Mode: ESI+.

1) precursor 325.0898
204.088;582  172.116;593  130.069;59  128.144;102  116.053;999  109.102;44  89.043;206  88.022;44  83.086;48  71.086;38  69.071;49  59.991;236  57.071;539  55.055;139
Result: Fragments with one fitting formula: 57.071 C4H9+, 55.055 C4H7+. Formula: undetermined. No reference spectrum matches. Eluted at 35.7 min.

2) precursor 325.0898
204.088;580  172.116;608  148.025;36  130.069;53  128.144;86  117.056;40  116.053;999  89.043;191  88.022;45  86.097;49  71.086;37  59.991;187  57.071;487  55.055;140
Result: Fragments with one fitting formula: 57.071 C4H9+, 55.055 C4H7+. Formula: undetermined. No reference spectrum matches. Eluted at 35.7 min.

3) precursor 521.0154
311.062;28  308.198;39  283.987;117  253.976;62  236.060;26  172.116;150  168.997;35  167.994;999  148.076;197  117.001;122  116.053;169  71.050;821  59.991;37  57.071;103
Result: Fragments with one fitting formula: 71.050 C4H7O+, 57.071 C4H9+. Formula: undetermined. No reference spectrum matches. Eluted at 35.7 min.

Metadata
Source given for the study: environmental samples
Method: hydroxyl derivatization
Data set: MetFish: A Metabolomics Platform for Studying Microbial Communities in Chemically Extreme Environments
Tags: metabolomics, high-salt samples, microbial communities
